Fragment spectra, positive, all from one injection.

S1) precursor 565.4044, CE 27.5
strong (>30%): 565.405 [C40H53O2+ precursor] 233.154 [C15H21O2+] 157.102 [C12H13+] 145.101 [C11H13+] 121.102 [C9H13+] 119.086 [C9H11+] 109.102 [C8H13+] 107.086 [C8H11+] 105.070 [C8H9+] 93.071 [C7H9+]
Result: [M+H]+ of C40H52O2; a weak lead is CC(C#CC1=C(C)CC(O)CC1(C)C)=CC=CC(C)=CC=CC=C(C)C=CC=C(C)C#CC1C(C)=CC(O)CC1(C)C or something close to it. Class: Prenol lipids.
Candidates, with the chance of each: violaxanthin, CC(C=CC=C(C)C=CC12OC1(C)CC(O)CC2(C)C)=CC=CC=C(C)C=CC=C(C)C=CC12OC1(C)CC(O)CC2(C)C as [M+H-2H2O]+ (5%); CC(C#CC1=C(C)CC(O)CC1(C)C)=CC=CC(C)=CC=CC=C(C)C=CC=C(C)C#CC1C(C)=CC(O)CC1(C)C as [M+H]+ (5%); something else (90%)

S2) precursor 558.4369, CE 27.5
strong (>30%): 523.400 [C31H55O6+ (H2O + NH3 lost)] 313.274 [C19H37O3+] 285.170 [C15H25O5+] 211.133 [C12H19O3+] 81.034 [C5H5O+]
medium (5-30%): 193.123 [C12H17O2+] 83.086 [C6H11+] 81.071 [C6H9+] 71.086 [C5H11+] 57.071 [C4H9+]
Result: Best ion formula, uncertain: C31H60NO7+.

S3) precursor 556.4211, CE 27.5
strong (>30%): 521.384 [C31H53O6+ (H2O + NH3 lost)] 311.258 [C19H35O3+] 285.170 [C15H25O5+] 283.263 [C18H35O2+] 211.133 [C12H19O3+] 83.086 [C6H11+] 81.034 [C5H5O+]
medium (5-30%): 193.123 [C12H17O2+] 69.071 [C5H9+] 55.055 [C4H7+]
Result: Best ion formula, uncertain: C31H58NO7+.

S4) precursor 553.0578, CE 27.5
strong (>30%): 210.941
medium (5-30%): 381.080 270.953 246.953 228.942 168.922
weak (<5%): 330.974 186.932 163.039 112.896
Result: Likely inorganic or metal-containing ion.

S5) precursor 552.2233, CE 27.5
strong (>30%): 235.097 [C13H15O4+] 167.070 [C9H11O3+] 121.065 [C8H9O+] 81.034 [C5H5O+]
medium (5-30%): 217.086 [C13H13O3+] 205.086 [C12H13O3+] 190.062 [C11H10O3+•] 173.060 [C11H9O2+] 145.065 [C10H9O+] 117.070 [C9H9+]
Result: Best ion formula, uncertain: C30H34NO9+.

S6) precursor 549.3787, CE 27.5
strong (>30%): 517.353 [C31H49O6+ (CH4O lost)] 499.341 119.086 [C9H11+] 105.070 [C8H9+] 95.086 [C7H11+] 93.071 [C7H9+] 91.055 [C7H7+] 81.071 [C6H9+] 79.055 [C6H7+] 67.055 [C5H7+]
Result: Best ion formula, uncertain: C32H53O7+.

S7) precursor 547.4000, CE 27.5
strong (>30%): 547.400 [C33H55O6+ precursor] 529.389 [C33H53O5+ (H2O lost)] 337.274 [C21H37O3+] 267.159 [C15H23O4+] 95.086 [C7H11+] 93.071 [C7H9+] 81.071 [C6H9+] 81.034 [C5H5O+] 79.055 [C6H7+] 67.055 [C5H7+]
Result: Best ion formula, uncertain: C33H55O6+.

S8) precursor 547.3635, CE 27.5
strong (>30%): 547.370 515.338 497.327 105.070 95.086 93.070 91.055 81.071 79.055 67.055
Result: Losses from the precursor: CH4O to 515.338. Small ions: 105.070 C8H9+, 95.086 C7H11+, 93.070 C7H9+, 91.055 C7H7+, 81.071 C6H9+, 79.055 C6H7+. Often a marker: 91.055 (benzyl or tropylium); isomers are possible.

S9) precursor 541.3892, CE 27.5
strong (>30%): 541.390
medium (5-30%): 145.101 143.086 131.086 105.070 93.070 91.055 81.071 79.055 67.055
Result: Small ions: 145.101 C11H13+, 143.086 C11H11+, 131.086 C10H11+, 105.070 C8H9+, 93.070 C7H9+, 91.055 C7H7+, 81.071 C6H9+, 79.055 C6H7+. Often a marker: 91.055 (benzyl or tropylium); isomers are possible.

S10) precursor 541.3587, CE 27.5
strong (>30%): 307.263 123.117 [C9H15+] 109.102 [C8H13+] 95.086 [C7H11+] 93.070 [C7H9+] 81.071 [C6H9+] 69.071 [C5H9+]
medium (5-30%): 289.253 [C20H33O+] 107.086 [C8H11+] 67.055 [C5H7+]
Result: Best ion formula, uncertain: C26H53O11+.

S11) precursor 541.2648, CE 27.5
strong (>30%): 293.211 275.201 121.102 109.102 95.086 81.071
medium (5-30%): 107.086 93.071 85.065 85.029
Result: Ranked ion formulas (unconfirmed): C27H41O11+ (score 0.85, explains 83%). The first would be C27H40O11 as [M+H]+. Assuming C27H41O11+: fragments: 293.211 C18H29O3+, 275.201 C18H27O2+, 121.102 C9H13+, 109.102 C8H13+, 107.086 C8H11+, 95.086 C7H11+, 93.071 C7H9+, 85.065 C5H9O+, 85.029 C4H5O2+, 81.071 C6H9+.

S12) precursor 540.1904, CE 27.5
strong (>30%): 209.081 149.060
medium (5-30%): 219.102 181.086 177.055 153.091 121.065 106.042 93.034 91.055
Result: Ranked ion formulas (unconfirmed): C25H34NO10S+ (score 0.28, explains 97%); C19H35NNaO15+ (score 0.16, explains 97%). Small ions: 121.065 C8H9O+, 93.034 C6H5O+, 91.055 C7H7+.

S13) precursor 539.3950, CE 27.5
strong (>30%): 521.384 [C31H53O6+ (H2O lost)] 313.274 [C19H37O3+] 283.154 [C15H23O5+] 227.128 [C12H19O4+] 163.112 [C11H15O+] 95.086 [C7H11+] 93.071 [C7H9+] 81.071 [C6H9+] 67.055 [C5H7+] 57.071 [C4H9+]
Result: Best ion formula, uncertain: C31H55O7+.

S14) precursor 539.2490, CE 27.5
strong (>30%): 291.196 [C18H27O3+] 273.185 [C18H25O2+]
medium (5-30%): 255.174 [C18H23O+] 215.143 [C15H19O+] 153.091 [C9H13O2+] 135.081 [C9H11O+] 121.102 [C9H13+] 85.065 [C5H9O+] 85.029 [C4H5O2+] 69.034 [C4H5O+]
Result: Ion C27H39O11+, likely [M+H]+ of C27H38O11; structure open.

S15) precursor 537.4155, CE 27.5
strong (>30%): 519.406 [C32H55O5+ (H2O lost)] 313.274 [C19H37O3+] 281.175 [C16H25O4+] 95.086 [C7H11+] 93.071 [C7H9+] 91.055 [C7H7+] 81.071 [C6H9+] 79.055 [C6H7+] 67.055 [C5H7+] 57.071 [C4H9+]
Result: Best ion formula, uncertain: C32H57O6+.

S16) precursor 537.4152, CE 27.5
strong (>30%): 537.416 [C32H57O6+ precursor] 91.055 [C7H7+] 83.086 [C6H11+] 81.071 [C6H9+] 71.050 [C4H7O+] 69.071 [C5H9+] 67.055 [C5H7+] 55.055 [C4H7+]
medium (5-30%): 493.389 [C30H53O5+ (C2H4O lost)] 97.102 [C7H13+]
Result: Best ion formula, uncertain: C32H57O6+.

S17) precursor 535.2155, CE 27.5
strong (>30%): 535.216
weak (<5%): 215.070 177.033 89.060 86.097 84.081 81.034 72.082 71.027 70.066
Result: Small ions: 89.060 C4H9O2+, 86.097 C5H12N+, 84.081 C5H10N+, 70.066 C4H8N+. Often a marker: 89.060 (polyethylene glycol unit), 86.097 (leucine or isoleucine immonium), 84.081 (lysine or pipecolate immonium); isomers are possible.

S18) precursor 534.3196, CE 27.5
strong (>30%): 184.074 [C5H15NO4P+]
medium (5-30%): 516.308 [C26H47NO7P+ (H2O lost)] 125.000 [C2H6O4P+] 86.097 [C5H12N+] 60.082 [C3H10N+]
weak (<5%): 104.108 98.985 71.074
Result: Probably PC 18:2, C26H48NO8P, as [M+H]+.

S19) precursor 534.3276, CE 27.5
strong (>30%): 449.254 [C25H37O7+ (CH11NO3 lost)] 431.243 [C25H35O6+] 267.159 [C15H23O4+] 239.128 [C13H19O4+] 119.086 [C9H11+] 91.055 [C7H7+] 81.034 [C5H5O+]
medium (5-30%): 165.091 [C10H13O2+] 137.096 [C9H13O+] 67.055 [C5H7+]
Result: Ion C26H48NO10+, likely [M+NH4]+ of C26H44O10; structure open.

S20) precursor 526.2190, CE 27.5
strong (>30%): 494.193 [C26H28N3O7+ (CH4O lost)] 325.118 [C18H17N2O4+] 204.066 [C11H10NO3+] 190.050 [C10H8NO3+] 172.039 [C10H6NO2+] 166.086 [C9H12NO2+] 124.076 [C7H10NO+]
medium (5-30%): 329.113 [C17H17N2O5+] 297.123 138.091 [C8H12NO+]
Result: Ion C27H32N3O8+, likely [M+H]+ of C27H31N3O8; structure open.

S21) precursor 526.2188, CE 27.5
strong (>30%): 526.220 [C27H32N3O8+ precursor] 494.192 [C26H28N3O7+ (CH4O lost)] 361.140 [C18H21N2O6+] 329.113 [C17H17N2O5+] 313.118 [C17H17N2O4+] 166.087 [C9H12NO2+] 138.091 [C8H12NO+] 120.081 [C8H10N+] 110.097 [C7H12N+] 96.081 [C6H10N+]
Result: Ion C27H32N3O8+, likely [M+H]+ of C27H31N3O8; structure open.

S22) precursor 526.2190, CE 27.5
strong (>30%): 526.220 [C27H32N3O8+ precursor] 494.193 [C26H28N3O7+ (CH4O lost)] 361.139 [C18H21N2O6+] 329.114 [C17H17N2O5+] 313.118 [C17H17N2O4+] 166.087 [C9H12NO2+] 138.092 [C8H12NO+] 120.081 [C8H10N+] 110.097 [C7H12N+] 96.081 [C6H10N+]
Result: Ion C27H32N3O8+, likely [M+H]+ of C27H31N3O8; structure open.

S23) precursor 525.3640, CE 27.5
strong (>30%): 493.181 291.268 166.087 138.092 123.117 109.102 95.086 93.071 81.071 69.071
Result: Small ions: 138.092 C8H12NO+, 123.117 C9H15+, 109.102 C8H13+, 95.086 C7H11+, 93.071 C7H9+, 81.071 C6H9+.

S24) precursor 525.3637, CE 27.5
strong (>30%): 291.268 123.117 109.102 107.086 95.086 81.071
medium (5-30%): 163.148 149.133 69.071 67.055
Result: Small ions: 163.148 C12H19+, 149.133 C11H17+, 123.117 C9H15+, 109.102 C8H13+, 107.086 C8H11+, 95.086 C7H11+, 81.071 C6H9+.

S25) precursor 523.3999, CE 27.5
strong (>30%): 523.401 [C31H55O6+ precursor] 211.133 [C12H19O3+] 81.071 [C6H9+] 81.034 [C5H5O+] 57.071 [C4H9+]
medium (5-30%): 193.123 [C12H17O2+] 95.086 [C7H11+] 91.055 [C7H7+] 71.086 [C5H11+] 67.055 [C5H7+]
Result: Best ion formula, uncertain: C31H55O6+.

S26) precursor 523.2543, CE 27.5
strong (>30%): 95.086 [C7H11+]
medium (5-30%): 523.255 [C27H39O10+ precursor] 257.190 [C18H25O+] 127.039 [C6H7O3+] 93.070 [C7H9+] 85.029 [C4H5O2+] 81.034 [C5H5O+] 69.034 [C4H5O+] 67.055 [C5H7+]
weak (<5%): 109.029 [C6H5O2+]
Result: Best ion formula, uncertain: C27H39O10+.

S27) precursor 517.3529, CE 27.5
strong (>30%): 517.353 [C31H49O6+ precursor] 499.342 [C31H47O5+ (H2O lost)] 119.086 [C9H11+] 95.086 [C7H11+] 93.070 [C7H9+] 91.055 [C7H7+] 81.071 [C6H9+] 79.055 [C6H7+] 67.055 [C5H7+]
medium (5-30%): 137.096 [C9H13O+]
Result: Best ion formula, uncertain: C31H49O6+.

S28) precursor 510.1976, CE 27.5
strong (>30%): 243.102 [C15H15O3+] 104.071 87.045 [C4H7O2+]
medium (5-30%): 241.086 [C15H13O3+] 215.107 [C14H15O2+] 213.092 [C14H13O2+] 195.081 [C14H11O+] 86.061 70.066 69.034 [C4H5O+]
Result: Best ion formula, uncertain: C24H32NO11+.

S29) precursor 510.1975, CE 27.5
strong (>30%): 243.102 [C15H15O3+] 104.071 87.045 [C4H7O2+]
medium (5-30%): 241.086 [C15H13O3+] 215.107 [C14H15O2+] 213.091 [C14H13O2+] 195.081 [C14H11O+] 167.086 [C13H11+] 86.061 69.034 [C4H5O+]
Result: Best ion formula, uncertain: C24H32NO11+.

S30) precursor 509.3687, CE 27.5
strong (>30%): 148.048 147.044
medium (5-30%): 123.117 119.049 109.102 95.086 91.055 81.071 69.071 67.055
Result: Small ions: 123.117 C9H15+, 109.102 C8H13+, 95.086 C7H11+, 91.055 C7H7+, 81.071 C6H9+. Often a marker: 91.055 (benzyl or tropylium); isomers are possible.

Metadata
Species named by the depositors: Solanum nigrum
Mass spectrometer: Q Exactive
Title: Reference metabolome of Solanum nigrum, several tissues, redundant spectra removed
